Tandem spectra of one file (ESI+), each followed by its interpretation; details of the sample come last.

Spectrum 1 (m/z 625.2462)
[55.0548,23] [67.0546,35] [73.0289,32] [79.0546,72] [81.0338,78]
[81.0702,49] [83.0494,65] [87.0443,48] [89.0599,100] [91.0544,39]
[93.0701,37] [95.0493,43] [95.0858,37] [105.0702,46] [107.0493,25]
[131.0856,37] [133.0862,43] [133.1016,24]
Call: By mass alone: 131.0856 C10H11+, 107.0493 C7H7O+, 105.0702 C8H9+, 95.0858 C7H11+, 95.0493 C6H7O+, 93.0701 C7H9+, 91.0544 C7H7+, 89.0599 C4H9O2+, 87.0443 C4H7O2+, 83.0494 C5H7O+, 81.0702 C6H9+, 81.0338 C5H5O+, 79.0546 C6H7+, 73.0289 C3H5O2+, 67.0546 C5H7+, 55.0548 C4H7+. Commonly read as 91.0544 (benzyl or tropylium), 89.0599 (polyethylene glycol unit), though other structures fit. Candidate ion formulas, none certain: C25H41N2O16+ 0.38; C23H46O17P+ 0.21; C28H42NaO14+ 0.14. Observed at 301 s.

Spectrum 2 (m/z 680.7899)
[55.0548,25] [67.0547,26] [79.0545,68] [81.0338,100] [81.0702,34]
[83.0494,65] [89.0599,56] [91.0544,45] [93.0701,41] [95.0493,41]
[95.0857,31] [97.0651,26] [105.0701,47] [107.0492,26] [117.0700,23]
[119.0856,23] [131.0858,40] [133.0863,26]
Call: By mass alone: 131.0858 C10H11+, 119.0856 C9H11+, 117.0700 C9H9+, 107.0492 C7H7O+, 105.0701 C8H9+, 97.0651 C6H9O+, 95.0857 C7H11+, 95.0493 C6H7O+, 93.0701 C7H9+, 91.0544 C7H7+, 89.0599 C4H9O2+, 83.0494 C5H7O+, 81.0702 C6H9+, 81.0338 C5H5O+, 79.0545 C6H7+, 67.0547 C5H7+, 55.0548 C4H7+. Commonly read as 91.0544 (benzyl or tropylium), 89.0599 (polyethylene glycol unit), though other structures fit. Observed at 291 s.

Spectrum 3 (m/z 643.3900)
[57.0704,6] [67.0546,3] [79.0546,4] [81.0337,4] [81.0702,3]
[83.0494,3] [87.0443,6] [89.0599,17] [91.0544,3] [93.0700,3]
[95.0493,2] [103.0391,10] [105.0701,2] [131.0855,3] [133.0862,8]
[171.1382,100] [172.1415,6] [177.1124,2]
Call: [M+H]+ of C30H58O14; a weak lead is CCCCCCCC(=O)OCCOCCOCCOCCOCCOCCOCCOCCOCCOCCOCC(=O)O or something close to it. Confidence 0.51. Observed at 322 s.
Candidates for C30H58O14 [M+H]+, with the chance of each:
  0.31 CCCCCCCC(=O)OCCOCCOCCOCCOCCOCCOCCOCCOCCOCCOCC(=O)O
  0.12 CCCCC(CC)C(=O)OCCOCCOCCOCCOCCOCCOCCOCCOCCOCCOCC(=O)O
  0.57 something else
Assigned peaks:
  m/z 57.0704 C4H9+
  m/z 79.0546 C6H7+
  m/z 81.0337 C5H5O+
  m/z 87.0443 C4H7O2+
  m/z 89.0599 C4H9O2+
  m/z 103.0391 C4H7O3+
  m/z 171.1382 C10H19O2+

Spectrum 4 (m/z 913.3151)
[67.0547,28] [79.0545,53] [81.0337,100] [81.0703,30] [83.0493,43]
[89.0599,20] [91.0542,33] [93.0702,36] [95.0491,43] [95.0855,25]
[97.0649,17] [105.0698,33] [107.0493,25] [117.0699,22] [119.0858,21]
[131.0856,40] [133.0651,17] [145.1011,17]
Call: By mass alone: 145.1011 C11H13+, 131.0856 C10H11+, 119.0858 C9H11+, 117.0699 C9H9+, 107.0493 C7H7O+, 105.0698 C8H9+, 97.0649 C6H9O+, 95.0855 C7H11+, 95.0491 C6H7O+, 93.0702 C7H9+, 91.0542 C7H7+, 89.0599 C4H9O2+, 83.0493 C5H7O+, 81.0703 C6H9+, 81.0337 C5H5O+, 79.0545 C6H7+, 67.0547 C5H7+. Commonly read as 91.0542 (benzyl or tropylium), 89.0599 (polyethylene glycol unit), though other structures fit. Observed at 332 s.

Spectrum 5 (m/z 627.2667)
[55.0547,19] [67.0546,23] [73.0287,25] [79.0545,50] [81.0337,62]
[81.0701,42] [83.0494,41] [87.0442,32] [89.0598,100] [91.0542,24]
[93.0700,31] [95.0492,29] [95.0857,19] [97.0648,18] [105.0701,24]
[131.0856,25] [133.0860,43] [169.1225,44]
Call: By mass alone: 169.1225 C10H17O2+, 131.0856 C10H11+, 105.0701 C8H9+, 97.0648 C6H9O+, 95.0857 C7H11+, 95.0492 C6H7O+, 93.0700 C7H9+, 91.0542 C7H7+, 89.0598 C4H9O2+, 87.0442 C4H7O2+, 83.0494 C5H7O+, 81.0701 C6H9+, 81.0337 C5H5O+, 79.0545 C6H7+, 73.0287 C3H5O2+, 67.0546 C5H7+, 55.0547 C4H7+. Commonly read as 91.0542 (benzyl or tropylium), 89.0598 (polyethylene glycol unit), though other structures fit. Candidate ion formulas, none certain: C30H43O14+ 0.24. Observed at 296 s.

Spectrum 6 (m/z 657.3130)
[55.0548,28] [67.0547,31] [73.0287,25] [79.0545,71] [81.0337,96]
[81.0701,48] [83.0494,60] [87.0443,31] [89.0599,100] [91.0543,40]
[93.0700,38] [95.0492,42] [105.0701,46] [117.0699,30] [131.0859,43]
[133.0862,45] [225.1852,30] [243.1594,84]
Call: By mass alone: 131.0859 C10H11+, 117.0699 C9H9+, 105.0701 C8H9+, 95.0492 C6H7O+, 93.0700 C7H9+, 91.0543 C7H7+, 89.0599 C4H9O2+, 87.0443 C4H7O2+, 83.0494 C5H7O+, 81.0701 C6H9+, 81.0337 C5H5O+, 79.0545 C6H7+, 73.0287 C3H5O2+, 67.0547 C5H7+, 55.0548 C4H7+. Commonly read as 91.0543 (benzyl or tropylium), 89.0599 (polyethylene glycol unit), though other structures fit. Candidate ion formulas, none certain: C32H49O14+ 0.35. Observed at 298 s.

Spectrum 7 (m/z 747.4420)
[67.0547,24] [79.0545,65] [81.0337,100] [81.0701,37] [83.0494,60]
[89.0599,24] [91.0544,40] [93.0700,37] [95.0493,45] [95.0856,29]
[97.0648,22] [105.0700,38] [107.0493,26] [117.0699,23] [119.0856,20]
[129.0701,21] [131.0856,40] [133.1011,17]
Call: [M+NH4]+ of C40H59NO11; probably Eribulin, C=C1CC2CCC34CC5OC6C(OC7CCC(CC(=O)CC8C(CC9OC(CCC1O2)CC(C)C9=C)OC(CC(O)CN)C8OC)OC7C6O3)C5O4 or a near isomer. Confidence 0.79. Observed at 286 s.
Candidates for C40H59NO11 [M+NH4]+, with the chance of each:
  0.34 Eribulin, C=C1CC2CCC34CC5OC6C(OC7CCC(CC(=O)CC8C(CC9OC(CCC1O2)CC(C)C9=C)OC(CC(O)CN)C8OC)OC7C6O3)C5O4
  0.12 C=C1CC2CCC34CC5OC6C(OC7CCC(CC(=O)CC8C(CC9OC(CCC1O2)CC(C)C9=C)OC(CC(O)CN)C8CO)OC7C6O3)C5O4
  0.06 C=C1CC2CCC34CC5OC6C(OC7CCC(CC(=O)OC8C(CC9OC(CCC1O2)CC(C)C9=C)CC(CC(O)CN)C8OC)OC7C6O3)C5O4
  0.06 C=C1CC2CCC34COC5C6OC(CCC6OC6C5OC3C6O4)CC(=O)CC3C(CC4OC(CCC1O2)CC(C)C4=C)OC(CC(O)CN)C3OC
  0.05 C=C1CC2CCC34CC5OC6C(CC7CCC(CC(=O)CC8C(CC9OC(CCC1O2)CC(C)C9=O)OC(CC(O)CN)C8OC)OC7C6O3)C5O4
  0.37 something else
Assigned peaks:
  m/z 67.0547 C5H7+
  m/z 79.0545 C6H7+
  m/z 81.0337 C5H5O+
  m/z 81.0701 C6H9+
  m/z 83.0494 C5H7O+
  m/z 91.0544 C7H7+
  m/z 93.0700 C7H9+
  m/z 95.0493 C6H7O+
  m/z 95.0856 C7H11+
  m/z 97.0648 C6H9O+
  m/z 105.0700 C8H9+
  m/z 107.0493 C7H7O+
  m/z 117.0699 C9H9+
  m/z 119.0856 C9H11+
  m/z 129.0701 C10H9+
  m/z 131.0856 C10H11+

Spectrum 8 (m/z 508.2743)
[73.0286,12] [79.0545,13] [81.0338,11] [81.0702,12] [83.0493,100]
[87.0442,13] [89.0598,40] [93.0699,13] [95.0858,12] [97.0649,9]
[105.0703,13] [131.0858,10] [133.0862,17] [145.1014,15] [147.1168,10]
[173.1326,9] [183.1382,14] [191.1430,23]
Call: Likely formula C23H38O11 ([M+NH4]+, ion C23H42NO11+). Confidence 0.87. Observed at 282 s.
Assigned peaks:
  m/z 73.0286 C3H5O2+
  m/z 79.0545 C6H7+
  m/z 81.0338 C5H5O+
  m/z 81.0702 C6H9+
  m/z 83.0493 C5H7O+
  m/z 87.0442 C4H7O2+
  m/z 89.0598 C4H9O2+
  m/z 93.0699 C7H9+
  m/z 95.0858 C7H11+
  m/z 97.0649 C6H9O+
  m/z 105.0703 C8H9+
  m/z 131.0858 C10H11+
  m/z 145.1014 C11H13+
  m/z 147.1168 C11H15+
  m/z 173.1326 C13H17+
  m/z 183.1382 C11H19O2+
  m/z 191.1430 C13H19O+

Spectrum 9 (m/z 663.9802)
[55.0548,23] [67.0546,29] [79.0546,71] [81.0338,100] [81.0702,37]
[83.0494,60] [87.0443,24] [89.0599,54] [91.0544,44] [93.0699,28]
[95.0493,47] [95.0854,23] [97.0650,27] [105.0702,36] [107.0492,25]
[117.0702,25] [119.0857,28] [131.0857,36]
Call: By mass alone: 131.0857 C10H11+, 119.0857 C9H11+, 117.0702 C9H9+, 107.0492 C7H7O+, 105.0702 C8H9+, 97.0650 C6H9O+, 95.0854 C7H11+, 95.0493 C6H7O+, 93.0699 C7H9+, 91.0544 C7H7+, 89.0599 C4H9O2+, 87.0443 C4H7O2+, 83.0494 C5H7O+, 81.0702 C6H9+, 81.0338 C5H5O+, 79.0546 C6H7+, 67.0546 C5H7+, 55.0548 C4H7+. Commonly read as 91.0544 (benzyl or tropylium), 89.0599 (polyethylene glycol unit), though other structures fit. Observed at 315 s.

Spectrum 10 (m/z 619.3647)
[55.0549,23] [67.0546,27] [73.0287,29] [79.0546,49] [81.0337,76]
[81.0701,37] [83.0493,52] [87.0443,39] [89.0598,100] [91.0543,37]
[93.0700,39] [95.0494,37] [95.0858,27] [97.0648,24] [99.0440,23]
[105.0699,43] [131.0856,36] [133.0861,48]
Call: By mass alone: 131.0856 C10H11+, 105.0699 C8H9+, 99.0440 C5H7O2+, 97.0648 C6H9O+, 95.0858 C7H11+, 95.0494 C6H7O+, 93.0700 C7H9+, 91.0543 C7H7+, 89.0598 C4H9O2+, 87.0443 C4H7O2+, 83.0493 C5H7O+, 81.0701 C6H9+, 81.0337 C5H5O+, 79.0546 C6H7+, 73.0287 C3H5O2+, 67.0546 C5H7+, 55.0549 C4H7+. Commonly read as 91.0543 (benzyl or tropylium), 89.0598 (polyethylene glycol unit), though other structures fit. Observed at 298 s.

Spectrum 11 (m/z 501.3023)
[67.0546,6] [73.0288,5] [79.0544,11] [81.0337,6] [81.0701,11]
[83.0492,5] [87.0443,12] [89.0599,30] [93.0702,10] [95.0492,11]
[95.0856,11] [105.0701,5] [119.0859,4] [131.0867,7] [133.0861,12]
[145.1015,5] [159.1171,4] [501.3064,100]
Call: Ion formula probably C24H46NaO9+. Another ion of the same compound would help confirm this. Confidence 0.56. Observed at 302 s.
Assigned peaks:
  m/z 67.0546 C5H7+
  m/z 73.0288 C3H5O2+
  m/z 79.0544 C6H7+
  m/z 81.0337 C5H5O+
  m/z 81.0701 C6H9+
  m/z 83.0492 C5H7O+
  m/z 87.0443 C4H7O2+
  m/z 89.0599 C4H9O2+
  m/z 93.0702 C7H9+
  m/z 95.0492 C6H7O+
  m/z 95.0856 C7H11+
  m/z 105.0701 C8H9+
  m/z 119.0859 C9H11+
  m/z 145.1015 C11H13+
  m/z 159.1171 C12H15+
  m/z 501.3064 C24H46NaO9+ precursor

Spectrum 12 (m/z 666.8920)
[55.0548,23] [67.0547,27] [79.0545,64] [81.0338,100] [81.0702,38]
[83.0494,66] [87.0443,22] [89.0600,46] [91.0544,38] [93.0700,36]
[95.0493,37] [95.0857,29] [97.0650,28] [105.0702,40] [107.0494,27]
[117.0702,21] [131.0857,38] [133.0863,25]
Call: By mass alone: 131.0857 C10H11+, 117.0702 C9H9+, 107.0494 C7H7O+, 105.0702 C8H9+, 97.0650 C6H9O+, 95.0857 C7H11+, 95.0493 C6H7O+, 93.0700 C7H9+, 91.0544 C7H7+, 89.0600 C4H9O2+, 87.0443 C4H7O2+, 83.0494 C5H7O+, 81.0702 C6H9+, 81.0338 C5H5O+, 79.0545 C6H7+, 67.0547 C5H7+, 55.0548 C4H7+. Commonly read as 91.0544 (benzyl or tropylium), 89.0600 (polyethylene glycol unit), though other structures fit. Observed at 289 s.

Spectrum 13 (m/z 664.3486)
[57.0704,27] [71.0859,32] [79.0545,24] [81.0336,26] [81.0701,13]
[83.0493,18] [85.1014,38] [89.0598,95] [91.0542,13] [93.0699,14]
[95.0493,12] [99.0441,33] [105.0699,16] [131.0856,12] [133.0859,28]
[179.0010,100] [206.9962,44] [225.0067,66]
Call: By mass alone: 131.0856 C10H11+, 105.0699 C8H9+, 99.0441 C5H7O2+, 95.0493 C6H7O+, 93.0699 C7H9+, 91.0542 C7H7+, 89.0598 C4H9O2+, 85.1014 C6H13+, 83.0493 C5H7O+, 81.0701 C6H9+, 81.0336 C5H5O+, 79.0545 C6H7+, 71.0859 C5H11+, 57.0704 C4H9+. Commonly read as 89.0598 (polyethylene glycol unit), though other structures fit. Observed at 343 s.

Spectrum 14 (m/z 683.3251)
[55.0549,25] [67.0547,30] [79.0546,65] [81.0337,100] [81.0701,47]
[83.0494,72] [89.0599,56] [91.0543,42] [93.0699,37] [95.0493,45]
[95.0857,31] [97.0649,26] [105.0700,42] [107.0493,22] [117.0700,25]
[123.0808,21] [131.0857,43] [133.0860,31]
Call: Ion formula probably C30H47N6O12+. The call may need more than this one scan. Confidence 0.53. Observed at 302 s.
Assigned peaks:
  m/z 55.0549 C4H7+
  m/z 67.0547 C5H7+
  m/z 79.0546 C6H7+
  m/z 81.0337 C5H5O+
  m/z 81.0701 C6H9+
  m/z 83.0494 C5H7O+
  m/z 89.0599 C4H9O2+
  m/z 91.0543 C7H7+
  m/z 93.0699 C7H9+
  m/z 95.0493 C6H7O+
  m/z 95.0857 C7H11+
  m/z 97.0649 C6H9O+
  m/z 105.0700 C8H9+
  m/z 107.0493 C7H7O+
  m/z 117.0700 C9H9+
  m/z 123.0808 C8H11O+
  m/z 131.0857 C10H11+

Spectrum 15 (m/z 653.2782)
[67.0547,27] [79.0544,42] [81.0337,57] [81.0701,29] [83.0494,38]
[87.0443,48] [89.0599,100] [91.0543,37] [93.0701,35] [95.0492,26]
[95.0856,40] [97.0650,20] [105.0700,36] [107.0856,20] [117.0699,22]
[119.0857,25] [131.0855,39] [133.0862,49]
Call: Ion formula probably C30H46NaO14+. Another ion of the same compound would help confirm this. Confidence 0.65. Observed at 343 s.
Assigned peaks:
  m/z 67.0547 C5H7+
  m/z 79.0544 C6H7+
  m/z 81.0337 C5H5O+
  m/z 81.0701 C6H9+
  m/z 83.0494 C5H7O+
  m/z 87.0443 C4H7O2+
  m/z 89.0599 C4H9O2+
  m/z 91.0543 C7H7+
  m/z 93.0701 C7H9+
  m/z 95.0492 C6H7O+
  m/z 95.0856 C7H11+
  m/z 97.0650 C6H9O+
  m/z 105.0700 C8H9+
  m/z 107.0856 C8H11+
  m/z 117.0699 C9H9+
  m/z 119.0857 C9H11+
  m/z 131.0855 C10H11+

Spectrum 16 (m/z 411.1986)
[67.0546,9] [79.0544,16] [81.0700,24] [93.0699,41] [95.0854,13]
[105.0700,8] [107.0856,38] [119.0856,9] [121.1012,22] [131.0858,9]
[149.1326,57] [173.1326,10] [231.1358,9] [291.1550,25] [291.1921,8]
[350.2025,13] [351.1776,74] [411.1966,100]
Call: Neutral losses: C2H4O2 to 351.1776, C6H12O6 to 231.1358. By mass alone: 173.1326 C13H17+, 149.1326 C11H17+, 131.0858 C10H11+, 121.1012 C9H13+, 119.0856 C9H11+, 107.0856 C8H11+, 105.0700 C8H9+, 95.0854 C7H11+, 93.0699 C7H9+, 81.0700 C6H9+, 79.0544 C6H7+, 67.0546 C5H7+. Observed at 331 s.

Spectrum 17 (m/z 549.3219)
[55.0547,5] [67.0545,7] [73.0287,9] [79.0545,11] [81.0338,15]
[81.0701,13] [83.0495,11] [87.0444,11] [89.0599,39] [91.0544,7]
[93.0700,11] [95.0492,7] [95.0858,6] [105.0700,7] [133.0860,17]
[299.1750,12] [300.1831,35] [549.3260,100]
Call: Likely formula C25H50O11 ([M+Na]+, ion C25H50NaO11+). Another ion of the same compound would help confirm this. Confidence 0.89. Observed at 294 s.
Assigned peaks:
  m/z 55.0547 C4H7+
  m/z 67.0545 C5H7+
  m/z 73.0287 C3H5O2+
  m/z 79.0545 C6H7+
  m/z 81.0338 C5H5O+
  m/z 81.0701 C6H9+
  m/z 83.0495 C5H7O+
  m/z 87.0444 C4H7O2+
  m/z 89.0599 C4H9O2+
  m/z 91.0544 C7H7+
  m/z 93.0700 C7H9+
  m/z 95.0492 C6H7O+
  m/z 95.0858 C7H11+
  m/z 105.0700 C8H9+
  m/z 549.3260 C25H50NaO11+ precursor

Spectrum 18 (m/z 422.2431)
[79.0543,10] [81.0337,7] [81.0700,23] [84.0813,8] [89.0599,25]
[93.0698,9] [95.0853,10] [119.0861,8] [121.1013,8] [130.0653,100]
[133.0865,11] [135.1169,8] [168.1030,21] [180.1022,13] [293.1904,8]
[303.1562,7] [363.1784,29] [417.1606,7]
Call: Likely formula C25H31N3O3 ([M+H]+, ion C25H32N3O3+). A better scan would help confirm this. Confidence 0.83. Observed at 292 s.
Assigned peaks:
  m/z 79.0543 C6H7+
  m/z 81.0337 C5H5O+
  m/z 81.0700 C6H9+
  m/z 84.0813 C5H10N+
  m/z 93.0698 C7H9+
  m/z 95.0853 C7H11+
  m/z 119.0861 C9H11+
  m/z 121.1013 C9H13+
  m/z 130.0653 C9H8N+
  m/z 135.1169 C10H15+
  m/z 168.1030 C9H14NO2+
  m/z 180.1022 C10H14NO2+
  m/z 293.1904 C21H25O+

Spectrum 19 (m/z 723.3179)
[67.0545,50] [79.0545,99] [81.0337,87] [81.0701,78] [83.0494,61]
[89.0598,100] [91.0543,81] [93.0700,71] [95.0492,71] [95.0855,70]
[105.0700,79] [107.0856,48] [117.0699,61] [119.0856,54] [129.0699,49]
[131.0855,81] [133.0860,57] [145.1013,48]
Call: Ion formula probably C34H52NaO15+. Another ion of the same compound would help confirm this. Confidence 0.64. Observed at 344 s.
Assigned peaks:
  m/z 67.0545 C5H7+
  m/z 79.0545 C6H7+
  m/z 81.0337 C5H5O+
  m/z 81.0701 C6H9+
  m/z 83.0494 C5H7O+
  m/z 89.0598 C4H9O2+
  m/z 91.0543 C7H7+
  m/z 93.0700 C7H9+
  m/z 95.0492 C6H7O+
  m/z 95.0855 C7H11+
  m/z 105.0700 C8H9+
  m/z 107.0856 C8H11+
  m/z 117.0699 C9H9+
  m/z 119.0856 C9H11+
  m/z 129.0699 C10H9+
  m/z 131.0855 C10H11+
  m/z 145.1013 C11H13+

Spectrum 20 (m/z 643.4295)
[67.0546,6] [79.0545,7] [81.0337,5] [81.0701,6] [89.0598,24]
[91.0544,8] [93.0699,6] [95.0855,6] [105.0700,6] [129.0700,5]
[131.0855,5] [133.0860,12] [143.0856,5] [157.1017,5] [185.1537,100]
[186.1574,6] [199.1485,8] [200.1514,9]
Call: By mass alone: 143.0856 C11H11+, 131.0855 C10H11+, 129.0700 C10H9+, 105.0700 C8H9+, 95.0855 C7H11+, 93.0699 C7H9+, 91.0544 C7H7+, 89.0598 C4H9O2+, 81.0701 C6H9+, 81.0337 C5H5O+, 79.0545 C6H7+, 67.0546 C5H7+. Commonly read as 89.0598 (polyethylene glycol unit), though other structures fit. Observed at 339 s.

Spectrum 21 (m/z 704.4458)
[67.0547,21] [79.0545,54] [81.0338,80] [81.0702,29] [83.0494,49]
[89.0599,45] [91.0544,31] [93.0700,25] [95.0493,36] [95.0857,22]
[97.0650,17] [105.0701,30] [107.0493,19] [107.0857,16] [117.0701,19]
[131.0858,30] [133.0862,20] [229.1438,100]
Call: Ion formula probably C32H66NO15+. The call may need more than this one scan. Confidence 0.73. Observed at 283 s.
Assigned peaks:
  m/z 67.0547 C5H7+
  m/z 79.0545 C6H7+
  m/z 81.0338 C5H5O+
  m/z 81.0702 C6H9+
  m/z 83.0494 C5H7O+
  m/z 89.0599 C4H9O2+
  m/z 91.0544 C7H7+
  m/z 93.0700 C7H9+
  m/z 95.0493 C6H7O+
  m/z 95.0857 C7H11+
  m/z 97.0650 C6H9O+
  m/z 105.0701 C8H9+
  m/z 107.0493 C7H7O+
  m/z 107.0857 C8H11+
  m/z 117.0701 C9H9+
  m/z 131.0858 C10H11+
  m/z 229.1438 C12H21O4+

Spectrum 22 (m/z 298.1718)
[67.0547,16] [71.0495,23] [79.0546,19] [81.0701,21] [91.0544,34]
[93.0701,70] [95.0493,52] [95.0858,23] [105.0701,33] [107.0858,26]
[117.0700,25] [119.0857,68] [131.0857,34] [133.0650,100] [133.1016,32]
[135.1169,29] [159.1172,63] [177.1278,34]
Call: By mass alone: 95.0858 C7H11+, 95.0493 C6H7O+, 93.0701 C7H9+, 91.0544 C7H7+, 81.0701 C6H9+, 79.0546 C6H7+, 71.0495 C4H7O+, 67.0547 C5H7+. Commonly read as 91.0544 (benzyl or tropylium), though other structures fit. Observed at 289 s.

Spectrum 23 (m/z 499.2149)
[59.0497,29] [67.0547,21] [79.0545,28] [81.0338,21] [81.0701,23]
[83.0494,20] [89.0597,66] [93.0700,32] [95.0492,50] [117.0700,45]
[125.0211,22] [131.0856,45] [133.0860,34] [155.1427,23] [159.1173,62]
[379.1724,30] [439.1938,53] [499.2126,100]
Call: Neutral losses: C2H4O2 to 439.1938. By mass alone: 159.1173 C12H15+, 131.0856 C10H11+, 117.0700 C9H9+, 95.0492 C6H7O+, 93.0700 C7H9+, 89.0597 C4H9O2+, 83.0494 C5H7O+, 81.0701 C6H9+, 81.0338 C5H5O+, 79.0545 C6H7+, 67.0547 C5H7+, 59.0497 C3H7O+. Commonly read as 89.0597 (polyethylene glycol unit), though other structures fit. Candidate ion formulas, none certain: C22H36NaO11+ 0.39. Observed at 281 s.

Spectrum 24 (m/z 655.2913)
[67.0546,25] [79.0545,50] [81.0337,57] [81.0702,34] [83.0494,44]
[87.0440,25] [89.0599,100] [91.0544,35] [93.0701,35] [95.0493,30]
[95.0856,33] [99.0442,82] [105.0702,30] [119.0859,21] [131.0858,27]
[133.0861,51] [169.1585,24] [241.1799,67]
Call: By mass alone: 131.0858 C10H11+, 119.0859 C9H11+, 105.0702 C8H9+, 99.0442 C5H7O2+, 95.0856 C7H11+, 95.0493 C6H7O+, 93.0701 C7H9+, 91.0544 C7H7+, 89.0599 C4H9O2+, 87.0440 C4H7O2+, 83.0494 C5H7O+, 81.0702 C6H9+, 81.0337 C5H5O+, 79.0545 C6H7+, 67.0546 C5H7+. Commonly read as 91.0544 (benzyl or tropylium), 89.0599 (polyethylene glycol unit), though other structures fit. Candidate ion formulas, none certain: C39H43O9+ 0.17. Observed at 329 s.

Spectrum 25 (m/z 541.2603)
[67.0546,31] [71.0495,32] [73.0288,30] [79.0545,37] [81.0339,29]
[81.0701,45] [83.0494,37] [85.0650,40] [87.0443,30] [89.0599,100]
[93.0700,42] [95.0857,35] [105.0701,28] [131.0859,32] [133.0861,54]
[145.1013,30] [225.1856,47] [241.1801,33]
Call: By mass alone: 145.1013 C11H13+, 131.0859 C10H11+, 105.0701 C8H9+, 95.0857 C7H11+, 93.0700 C7H9+, 89.0599 C4H9O2+, 87.0443 C4H7O2+, 85.0650 C5H9O+, 83.0494 C5H7O+, 81.0701 C6H9+, 81.0339 C5H5O+, 79.0545 C6H7+, 73.0288 C3H5O2+, 71.0495 C4H7O+, 67.0546 C5H7+. Commonly read as 89.0599 (polyethylene glycol unit), though other structures fit. Observed at 301 s.

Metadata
Species: Homo sapiens
Mass spectrometer: Q Exactive
Preparation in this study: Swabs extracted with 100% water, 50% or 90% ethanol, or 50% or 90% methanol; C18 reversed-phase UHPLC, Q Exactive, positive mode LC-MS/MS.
Method: C18 RP-UHPLC Q Exactive positive
Material: feces
Swab type: S1
Extract: 50% methanol
Study: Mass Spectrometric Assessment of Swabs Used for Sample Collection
Keywords: Swab, metabolomics, GNPS, feces
